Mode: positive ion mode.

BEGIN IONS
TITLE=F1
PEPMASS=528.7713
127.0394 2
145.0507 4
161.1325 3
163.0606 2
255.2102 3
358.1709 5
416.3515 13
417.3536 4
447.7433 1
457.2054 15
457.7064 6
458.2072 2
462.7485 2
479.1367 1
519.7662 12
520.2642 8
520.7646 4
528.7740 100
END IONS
Fragments with one fitting formula: 161.1325 C12H17+. Retention 209 s.

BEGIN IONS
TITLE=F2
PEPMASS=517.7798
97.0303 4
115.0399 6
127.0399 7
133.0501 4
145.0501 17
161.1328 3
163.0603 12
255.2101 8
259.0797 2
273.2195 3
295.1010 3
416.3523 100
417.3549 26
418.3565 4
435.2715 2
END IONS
Fragments with one fitting formula: 127.0399 C6H7O3+, 115.0399 C5H7O3+. Retention 209 s.

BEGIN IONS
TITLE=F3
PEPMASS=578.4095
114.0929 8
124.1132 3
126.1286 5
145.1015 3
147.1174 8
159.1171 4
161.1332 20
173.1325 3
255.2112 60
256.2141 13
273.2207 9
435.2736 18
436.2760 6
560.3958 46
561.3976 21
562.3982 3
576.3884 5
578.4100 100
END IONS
Fragments with one fitting formula: 161.1332 C12H17+, 159.1171 C12H15+, 147.1174 C11H15+, 145.1015 C11H13+, 126.1286 C8H16N+, 124.1132 C8H14N+. Retention 210 s.

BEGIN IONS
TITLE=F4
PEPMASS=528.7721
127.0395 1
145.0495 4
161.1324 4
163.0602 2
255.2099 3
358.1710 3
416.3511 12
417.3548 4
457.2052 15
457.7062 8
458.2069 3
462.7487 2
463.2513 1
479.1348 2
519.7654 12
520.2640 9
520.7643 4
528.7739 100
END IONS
Fragments with one fitting formula: 161.1324 C12H17+. Retention 210 s.

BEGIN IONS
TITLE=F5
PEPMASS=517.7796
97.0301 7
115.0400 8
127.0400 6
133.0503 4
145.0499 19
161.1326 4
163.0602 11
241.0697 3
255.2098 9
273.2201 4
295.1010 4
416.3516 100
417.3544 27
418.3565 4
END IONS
Fragments with one fitting formula: 127.0400 C6H7O3+, 115.0400 C5H7O3+. Retention 211 s.

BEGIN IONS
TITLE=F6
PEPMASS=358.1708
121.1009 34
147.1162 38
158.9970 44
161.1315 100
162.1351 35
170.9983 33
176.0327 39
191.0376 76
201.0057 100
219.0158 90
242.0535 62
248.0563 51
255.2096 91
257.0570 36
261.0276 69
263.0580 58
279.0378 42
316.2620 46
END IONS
Fragments with one fitting formula: 121.1009 C9H13+. Retention 213 s.

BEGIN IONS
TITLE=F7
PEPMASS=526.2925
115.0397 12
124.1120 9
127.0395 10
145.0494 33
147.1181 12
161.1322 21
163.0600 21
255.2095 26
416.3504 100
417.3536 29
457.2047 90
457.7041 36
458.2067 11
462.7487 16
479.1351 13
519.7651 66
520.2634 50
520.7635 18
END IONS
Fragments with one fitting formula: 161.1322 C12H17+, 147.1181 C11H15+, 127.0395 C6H7O3+, 124.1120 C8H14N+, 115.0397 C5H7O3+. Retention 213 s.

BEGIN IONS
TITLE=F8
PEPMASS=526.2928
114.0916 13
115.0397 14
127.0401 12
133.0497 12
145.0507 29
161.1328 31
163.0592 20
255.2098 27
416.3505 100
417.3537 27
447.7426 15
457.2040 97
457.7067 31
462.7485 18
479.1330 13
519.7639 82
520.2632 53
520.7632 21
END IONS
Fragments with one fitting formula: 161.1328 C12H17+, 127.0401 C6H7O3+, 115.0397 C5H7O3+. Retention 215 s.

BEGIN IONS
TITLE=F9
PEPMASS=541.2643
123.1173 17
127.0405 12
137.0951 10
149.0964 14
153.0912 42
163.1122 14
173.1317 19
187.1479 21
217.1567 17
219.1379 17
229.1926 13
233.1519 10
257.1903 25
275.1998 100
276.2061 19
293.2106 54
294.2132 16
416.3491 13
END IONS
Ion formula probably C27H41O11+. This ion alone may not settle the call. Retention 216 s.

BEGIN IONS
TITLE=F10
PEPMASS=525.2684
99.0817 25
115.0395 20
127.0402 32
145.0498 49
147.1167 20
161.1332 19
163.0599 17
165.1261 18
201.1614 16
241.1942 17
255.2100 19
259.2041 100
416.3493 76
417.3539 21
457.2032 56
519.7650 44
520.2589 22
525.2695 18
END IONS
Fragments with one fitting formula: 161.1332 C12H17+, 147.1167 C11H15+, 127.0402 C6H7O3+, 115.0395 C5H7O3+, 99.0817 C6H11O+. Retention 218 s.

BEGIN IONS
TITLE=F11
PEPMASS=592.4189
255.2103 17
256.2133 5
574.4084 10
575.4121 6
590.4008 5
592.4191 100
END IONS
Ion formula probably C34H58NO7+. A better scan would help confirm this. Retention 221 s.

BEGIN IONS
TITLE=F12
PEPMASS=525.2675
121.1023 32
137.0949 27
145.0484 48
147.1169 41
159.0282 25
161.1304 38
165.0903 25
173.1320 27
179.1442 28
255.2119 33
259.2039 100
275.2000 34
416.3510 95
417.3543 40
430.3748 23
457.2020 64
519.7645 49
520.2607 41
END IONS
Fragments with one fitting formula: 147.1169 C11H15+, 121.1023 C9H13+. Retention 221 s.

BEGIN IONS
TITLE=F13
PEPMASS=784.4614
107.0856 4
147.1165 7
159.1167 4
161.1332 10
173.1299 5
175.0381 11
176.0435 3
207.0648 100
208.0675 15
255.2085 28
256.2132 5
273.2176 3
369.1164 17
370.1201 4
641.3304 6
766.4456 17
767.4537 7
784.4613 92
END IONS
Fragments with one fitting formula: 161.1332 C12H17+, 147.1165 C11H15+. Retention 224 s.

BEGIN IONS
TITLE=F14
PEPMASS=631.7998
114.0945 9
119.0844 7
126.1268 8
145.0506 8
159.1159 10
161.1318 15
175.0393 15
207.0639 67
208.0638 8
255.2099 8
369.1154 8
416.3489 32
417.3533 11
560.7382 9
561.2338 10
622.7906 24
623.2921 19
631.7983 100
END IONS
No annotation. Retention 224 s.

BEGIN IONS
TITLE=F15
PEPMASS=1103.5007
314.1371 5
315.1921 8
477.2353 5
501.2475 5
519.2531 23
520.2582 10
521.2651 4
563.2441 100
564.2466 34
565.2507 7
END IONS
Ion formula probably C54H80NaO22+. Much of the strong signal is not assigned to this ion. Retention 229 s.

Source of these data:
Species: Solanum lycopersicum
Instrument: maXis
Sample: method: maXis QTOF, C18, positive mode; material: wilted petiole
Dataset: 3D Nightshade MaXis
